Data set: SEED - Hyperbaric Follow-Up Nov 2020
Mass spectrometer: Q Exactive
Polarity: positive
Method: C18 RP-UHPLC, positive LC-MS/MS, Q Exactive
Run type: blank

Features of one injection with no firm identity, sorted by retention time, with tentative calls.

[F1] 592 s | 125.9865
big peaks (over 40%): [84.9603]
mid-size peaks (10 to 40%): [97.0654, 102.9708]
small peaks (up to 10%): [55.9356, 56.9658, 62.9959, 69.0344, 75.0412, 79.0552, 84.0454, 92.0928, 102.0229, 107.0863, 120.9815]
Reads as calcium adduct ion (CaC3H4NO2+).

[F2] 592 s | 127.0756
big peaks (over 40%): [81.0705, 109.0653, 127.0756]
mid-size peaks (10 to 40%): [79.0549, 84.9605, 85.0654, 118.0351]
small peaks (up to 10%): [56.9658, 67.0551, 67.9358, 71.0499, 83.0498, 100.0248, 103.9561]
C7H11O2+; most likely C7H10O2 as [M+H]+. No structure assigned.
Annotated peaks: 67.0551 = C5H7+ loss of C2H4O2; 71.0499 = C4H7O+ loss of C3H4O; 79.0549 = C6H7+ loss of CH4O2; 81.0705 = C6H9+ loss of CH2O2; 83.0498 = C5H7O+ loss of C2H4O; 85.0654 = C5H9O+ loss of C2H2O; 109.0653 = C7H9O+ loss of H2O; 127.0756 = precursor

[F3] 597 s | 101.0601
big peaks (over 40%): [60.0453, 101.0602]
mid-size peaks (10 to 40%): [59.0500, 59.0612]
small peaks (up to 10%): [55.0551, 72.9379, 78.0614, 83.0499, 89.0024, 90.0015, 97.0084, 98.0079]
Best ion formula, uncertain: C5H9O2+. This spectrum alone may not be enough to confirm it.

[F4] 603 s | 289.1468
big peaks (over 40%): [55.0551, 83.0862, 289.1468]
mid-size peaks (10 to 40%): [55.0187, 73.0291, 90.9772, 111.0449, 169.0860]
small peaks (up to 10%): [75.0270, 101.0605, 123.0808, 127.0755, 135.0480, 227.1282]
Best ion formula, uncertain: C14H25O4S+.
Candidates for C14H25O4S [M]+, with the chance of each: C=CC(=O)OCCCCCCOC(=O)CC[S+](C)C (in silico) 0.12; none of these 0.88
Annotated peaks: 55.0187 = C3H3O+; 55.0551 = C4H7+; 73.0291 = C3H5O2+; 75.0270 = C3H7S+; 83.0862 = C6H11+; 101.0605 = C5H9O2+; 111.0449 = C6H7O2+; 123.0808 = C8H11O+; 127.0755 = C7H11O2+; 135.0480 = C5H11O2S+; 169.0860 = C9H13O3+; 227.1282 = C12H19O4+ loss of C2H6S; 289.1468 = precursor

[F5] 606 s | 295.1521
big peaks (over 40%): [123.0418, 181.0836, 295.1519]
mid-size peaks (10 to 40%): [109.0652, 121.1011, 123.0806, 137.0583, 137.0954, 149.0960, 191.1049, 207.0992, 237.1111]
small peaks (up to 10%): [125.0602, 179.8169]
Best ion formula, uncertain: C14H24NaO5+.
Annotated peaks: 109.0652 = C7H9O+; 121.1011 = C9H13+; 123.0418 = C5H8NaO2+; 123.0806 = C8H11O+; 125.0602 = C7H9O2+; 137.0583 = C6H10NaO2+; 149.0960 = C10H13O+; 181.0836 = C8H14NaO3+; 191.1049 = C10H16NaO2+; 207.0992 = C10H16NaO3+ loss of C4H8O2; 237.1111 = C11H18NaO4+ loss of C3H6O; 295.1519 = precursor

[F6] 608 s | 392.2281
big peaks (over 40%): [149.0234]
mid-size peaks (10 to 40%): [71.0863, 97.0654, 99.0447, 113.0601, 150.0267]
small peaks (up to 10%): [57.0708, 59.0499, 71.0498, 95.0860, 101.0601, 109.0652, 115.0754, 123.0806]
Best ion formula, uncertain: C18H34NO8+.
Annotated peaks: 57.0708 = C4H9+; 59.0499 = C3H7O+; 71.0498 = C4H7O+; 71.0863 = C5H11+; 95.0860 = C7H11+; 97.0654 = C6H9O+; 99.0447 = C5H7O2+; 101.0601 = C5H9O2+; 109.0652 = C7H9O+; 113.0601 = C6H9O2+; 115.0754 = C6H11O2+; 123.0806 = C8H11O+; 149.0234 = C8H5O3+

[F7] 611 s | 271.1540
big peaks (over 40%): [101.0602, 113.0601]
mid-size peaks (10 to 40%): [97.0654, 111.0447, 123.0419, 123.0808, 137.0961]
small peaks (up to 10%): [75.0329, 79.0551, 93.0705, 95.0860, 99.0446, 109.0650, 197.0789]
Best ion formula, uncertain: C14H23O5+.
Annotated peaks: 79.0551 = C6H7+; 93.0705 = C7H9+; 95.0860 = C7H11+; 97.0654 = C6H9O+; 99.0446 = C5H7O2+; 101.0602 = C5H9O2+; 109.0650 = C7H9O+; 111.0447 = C6H7O2+; 113.0601 = C6H9O2+; 123.0808 = C8H11O+; 137.0961 = C9H13O+

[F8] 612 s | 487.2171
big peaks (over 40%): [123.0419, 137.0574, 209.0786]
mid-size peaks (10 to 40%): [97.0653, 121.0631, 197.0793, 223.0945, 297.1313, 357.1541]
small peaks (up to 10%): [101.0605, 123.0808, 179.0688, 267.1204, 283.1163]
Fragments with one fitting formula: 123.0808 C8H11O+, 97.0653 C6H9O+. No confident formula. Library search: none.

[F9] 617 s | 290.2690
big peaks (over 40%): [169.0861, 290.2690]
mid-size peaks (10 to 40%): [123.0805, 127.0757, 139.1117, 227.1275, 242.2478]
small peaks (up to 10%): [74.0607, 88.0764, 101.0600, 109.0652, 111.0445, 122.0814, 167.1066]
C16H36NO3+; most likely C16H35NO3 as [M+H]+. No structure assigned.
Candidates for C16H35NO3 [M+H]+, with the chance of each: N,N-bis(2-hydroxyethyl)dodecan-1-amine oxide, CCCCCCCCCCCC[N+]([O-])(CCO)CCO 0.10; none of these 0.90
Annotated peaks: 74.0607 = C3H8NO+; 88.0764 = C4H10NO+; 101.0600 = C5H9O2+; 109.0652 = C7H9O+; 122.0814 = C4H12NO3+; 123.0805 = C8H11O+; 127.0757 = C7H11O2+; 139.1117 = C9H15O+; 242.2478 = C15H32NO+ loss of CH4O2; 290.2690 = precursor

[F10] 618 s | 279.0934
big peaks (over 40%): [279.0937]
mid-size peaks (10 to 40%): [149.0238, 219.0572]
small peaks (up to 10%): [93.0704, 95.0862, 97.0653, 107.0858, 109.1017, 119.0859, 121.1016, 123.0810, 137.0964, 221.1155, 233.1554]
Best ion formula, uncertain: C18H16OP+. This spectrum alone may not be enough to confirm it.

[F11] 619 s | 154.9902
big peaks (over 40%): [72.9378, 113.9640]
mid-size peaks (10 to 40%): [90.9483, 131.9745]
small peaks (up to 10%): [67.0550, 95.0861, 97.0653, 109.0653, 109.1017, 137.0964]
Reads as inorganic or metal-containing ion.

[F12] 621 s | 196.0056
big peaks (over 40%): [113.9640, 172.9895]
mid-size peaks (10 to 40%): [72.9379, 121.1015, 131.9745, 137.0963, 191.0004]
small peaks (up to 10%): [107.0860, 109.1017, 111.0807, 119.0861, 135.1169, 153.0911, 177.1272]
Reads as inorganic or metal-containing ion.

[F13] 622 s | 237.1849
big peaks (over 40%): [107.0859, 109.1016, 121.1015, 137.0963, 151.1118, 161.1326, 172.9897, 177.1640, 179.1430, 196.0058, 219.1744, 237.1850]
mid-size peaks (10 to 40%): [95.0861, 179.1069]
C15H25O2+; most likely C15H24O2 as [M+H]+. No structure assigned.
Annotated peaks: 95.0861 = C7H11+; 107.0859 = C8H11+; 109.1016 = C8H13+; 121.1015 = C9H13+; 137.0963 = C9H13O+; 151.1118 = C10H15O+ loss of C5H10O; 161.1326 = C12H17+ loss of C3H8O2; 177.1640 = C13H21+ loss of C2H4O2; 179.1069 = C11H15O2+ loss of C4H10; 179.1430 = C12H19O+ loss of C3H6O; 219.1744 = C15H23O+ loss of H2O; 237.1850 = precursor

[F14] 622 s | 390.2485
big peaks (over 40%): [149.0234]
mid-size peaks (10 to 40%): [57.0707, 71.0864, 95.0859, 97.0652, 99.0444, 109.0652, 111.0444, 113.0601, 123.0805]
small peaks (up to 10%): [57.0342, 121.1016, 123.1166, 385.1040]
Best ion formula, uncertain: C19H36NO7+.
Annotated peaks: 57.0342 = C3H5O+; 57.0707 = C4H9+; 71.0864 = C5H11+; 95.0859 = C7H11+; 97.0652 = C6H9O+; 99.0444 = C5H7O2+; 109.0652 = C7H9O+; 111.0444 = C6H7O2+; 113.0601 = C6H9O2+; 121.1016 = C9H13+; 123.0805 = C8H11O+; 123.1166 = C9H15+; 149.0234 = C8H5O3+

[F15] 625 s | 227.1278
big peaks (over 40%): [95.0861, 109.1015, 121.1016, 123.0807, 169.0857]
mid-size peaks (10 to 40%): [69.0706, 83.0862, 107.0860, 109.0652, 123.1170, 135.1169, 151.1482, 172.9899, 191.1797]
C12H19O4+; most likely C12H18O4 as [M+H]+. No structure assigned.
Annotated peaks: 69.0706 = C5H9+; 83.0862 = C6H11+; 95.0861 = C7H11+; 107.0860 = C8H11+; 109.0652 = C7H9O+; 109.1015 = C8H13+; 121.1016 = C9H13+; 123.0807 = C8H11O+; 123.1170 = C9H15+; 135.1169 = C10H15+ loss of C2H4O4; 169.0857 = C9H13O3+ loss of C3H6O

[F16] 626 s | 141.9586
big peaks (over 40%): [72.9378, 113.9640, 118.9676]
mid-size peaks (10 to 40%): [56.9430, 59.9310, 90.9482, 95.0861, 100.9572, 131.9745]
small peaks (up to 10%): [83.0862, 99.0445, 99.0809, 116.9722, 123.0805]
Reads as inorganic or metal-containing ion.

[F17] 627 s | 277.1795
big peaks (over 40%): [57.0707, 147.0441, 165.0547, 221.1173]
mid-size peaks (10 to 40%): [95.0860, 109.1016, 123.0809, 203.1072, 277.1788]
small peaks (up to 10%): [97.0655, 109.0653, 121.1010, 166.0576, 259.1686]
[M+H]+ of C17H24O3; a weak lead is 3,5-Di-tert-butyl-4-hydroxycinnamic acid, (E)-, CC(C)(C)c1cc(C=CC(=O)O)cc(C(C)(C)C)c1O or something close to it.
Candidates for C17H24O3 [M+H]+, with the chance of each: 3,5-Di-tert-butyl-4-hydroxycinnamic acid, (E)-, CC(C)(C)c1cc(C=CC(=O)O)cc(C(C)(C)C)c1O 0.44; 6,8-ditert-butyl-2-hydroxy-2,3-dihydrochromen-4-one, CC(C)(C)c1cc2c(c(C(C)(C)C)c1)OC(O)CC2=O 0.04; none of these 0.52
Annotated peaks: 57.0707 = C4H9+; 95.0860 = C7H11+; 97.0655 = C6H9O+; 109.0653 = C7H9O+; 109.1016 = C8H13+; 121.1010 = C9H13+; 123.0809 = C8H11O+; 147.0441 = C9H7O2+; 165.0547 = C9H9O3+; 203.1072 = C13H15O2+ loss of C4H10O; 221.1173 = C13H17O3+ loss of C4H8; 277.1788 = precursor

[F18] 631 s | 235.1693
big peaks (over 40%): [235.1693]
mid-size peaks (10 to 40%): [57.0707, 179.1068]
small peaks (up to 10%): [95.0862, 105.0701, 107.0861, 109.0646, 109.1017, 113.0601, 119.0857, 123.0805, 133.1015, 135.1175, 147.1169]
[M+H]+ of C15H22O2; best candidate, uncertain: 3,5-Ditert-butyl-4-hydroxybenzaldehyde, CC(C)(C)c1cc(C=O)cc(C(C)(C)C)c1O.
Candidates for C15H22O2 [M+H]+, with the chance of each: 3,5-Ditert-butyl-4-hydroxybenzaldehyde, CC(C)(C)c1cc(C=O)cc(C(C)(C)C)c1O 0.57; none of these 0.43
Annotated peaks: 57.0707 = C4H9+; 95.0862 = C7H11+; 105.0701 = C8H9+; 107.0861 = C8H11+; 109.0646 = C7H9O+; 109.1017 = C8H13+; 113.0601 = C6H9O2+; 119.0857 = C9H11+; 123.0805 = C8H11O+; 133.1015 = C10H13+; 135.1175 = C10H15+; 147.1169 = C11H15+ loss of C4H8O2; 179.1068 = C11H15O2+ loss of C4H8; 235.1693 = precursor

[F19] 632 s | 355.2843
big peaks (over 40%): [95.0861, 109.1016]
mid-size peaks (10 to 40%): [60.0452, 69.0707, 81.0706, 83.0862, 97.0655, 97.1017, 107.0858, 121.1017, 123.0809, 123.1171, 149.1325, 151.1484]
C21H39O4+; most likely C21H38O4 as [M+H]+. No structure assigned.
Annotated peaks: 69.0707 = C5H9+; 81.0706 = C6H9+; 83.0862 = C6H11+; 95.0861 = C7H11+; 97.0655 = C6H9O+; 97.1017 = C7H13+; 107.0858 = C8H11+; 109.1016 = C8H13+; 121.1017 = C9H13+; 123.0809 = C8H11O+; 123.1171 = C9H15+; 149.1325 = C11H17+; 151.1484 = C11H19+

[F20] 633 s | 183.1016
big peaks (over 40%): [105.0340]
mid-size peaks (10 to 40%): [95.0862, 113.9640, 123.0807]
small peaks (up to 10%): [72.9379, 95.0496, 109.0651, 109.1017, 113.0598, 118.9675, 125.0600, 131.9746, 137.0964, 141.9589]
C10H15O3+; most likely C10H14O3 as [M+H]+. No structure assigned.
Annotated peaks: 95.0496 = C6H7O+ loss of C4H8O2; 95.0862 = C7H11+ loss of C3H4O3; 105.0340 = C7H5O+ loss of C3H10O2; 109.1017 = C8H13+ loss of C2H2O3; 113.0598 = C6H9O2+ loss of C4H6O; 123.0807 = C8H11O+ loss of C2H4O2; 137.0964 = C9H13O+ loss of CH2O2

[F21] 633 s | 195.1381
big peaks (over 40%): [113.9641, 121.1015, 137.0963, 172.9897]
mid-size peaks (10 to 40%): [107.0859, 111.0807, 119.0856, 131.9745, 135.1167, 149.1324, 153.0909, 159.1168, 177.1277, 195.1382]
C12H19O2+; most likely C12H18O2 as [M+H]+. No structure assigned.
Annotated peaks: 107.0859 = C8H11+ loss of C4H8O2; 111.0807 = C7H11O+ loss of C5H8O; 119.0856 = C9H11+ loss of C3H8O2; 121.1015 = C9H13+ loss of C3H6O2; 135.1167 = C10H15+ loss of C2H4O2; 137.0963 = C9H13O+ loss of C3H6O; 149.1324 = C11H17+ loss of CH2O2; 153.0909 = C9H13O2+ loss of C3H6; 159.1168 = C12H15+ loss of 2 H2O; 177.1277 = C12H17O+ loss of H2O; 195.1382 = precursor

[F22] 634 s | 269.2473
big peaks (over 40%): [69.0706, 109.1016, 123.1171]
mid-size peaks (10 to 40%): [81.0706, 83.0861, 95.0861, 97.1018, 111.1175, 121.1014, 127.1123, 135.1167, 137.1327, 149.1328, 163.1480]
C17H33O2+; most likely C17H32O2 as [M+H]+. No structure assigned.
Candidates for C17H32O2 [M+H]+, with the chance of each: CC(O)CC1C(C)(O)CCC2C(C)(C)CCCC21C 0.16; none of these 0.84
Annotated peaks: 69.0706 = C5H9+; 81.0706 = C6H9+; 83.0861 = C6H11+; 95.0861 = C7H11+; 97.1018 = C7H13+; 109.1016 = C8H13+; 111.1175 = C8H15+; 121.1014 = C9H13+; 123.1171 = C9H15+; 127.1123 = C8H15O+; 135.1167 = C10H15+; 137.1327 = C10H17+

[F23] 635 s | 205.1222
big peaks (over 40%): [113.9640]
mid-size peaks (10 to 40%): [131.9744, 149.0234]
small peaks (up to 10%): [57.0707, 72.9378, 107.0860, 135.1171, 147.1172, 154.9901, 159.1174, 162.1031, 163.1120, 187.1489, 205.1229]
Reads as inorganic or metal-containing ion.

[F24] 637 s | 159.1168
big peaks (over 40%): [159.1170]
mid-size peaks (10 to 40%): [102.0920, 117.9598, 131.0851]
Best ion formula, uncertain: C12H15+. May be an in-source fragment.

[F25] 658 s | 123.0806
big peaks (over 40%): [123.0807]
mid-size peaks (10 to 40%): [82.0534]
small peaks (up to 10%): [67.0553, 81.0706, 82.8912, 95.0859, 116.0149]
Best ion formula, uncertain: C8H11O+. This spectrum alone may not be enough to confirm it.

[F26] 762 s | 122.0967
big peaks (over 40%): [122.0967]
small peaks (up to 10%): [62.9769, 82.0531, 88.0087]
Best ion formula, uncertain: C8H12N+. A better scan would help confirm this.

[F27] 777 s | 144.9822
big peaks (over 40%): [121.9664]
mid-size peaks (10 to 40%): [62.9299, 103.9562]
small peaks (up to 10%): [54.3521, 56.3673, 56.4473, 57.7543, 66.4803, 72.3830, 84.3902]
Reads as inorganic or metal-containing ion.

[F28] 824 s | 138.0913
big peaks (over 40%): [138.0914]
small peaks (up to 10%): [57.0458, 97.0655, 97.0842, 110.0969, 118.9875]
Composition C8H12NO+; not identified further.

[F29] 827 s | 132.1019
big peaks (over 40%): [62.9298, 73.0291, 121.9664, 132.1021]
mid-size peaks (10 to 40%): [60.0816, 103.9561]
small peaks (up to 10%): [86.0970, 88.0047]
C6H14NO2+; most likely C6H14NO2 as [M]+. No structure assigned. Class: Organonitrogen compounds.
Candidates, with the chance of each: 2-formyloxyethyl(trimethyl)azanium, C[N+](C)(C)CCOC=O as [M]+ 0.26; Beta-alanine betaine, C[N+](C)(C)CCC(=O)[O-] as [M+H]+ 0.11; none of these 0.63
Annotated peaks: 60.0816 = C3H10N+ loss of C3H4O2; 73.0291 = C3H5O2+ loss of C3H9N; 86.0970 = C5H12N+ loss of CH2O2; 132.1021 = precursor
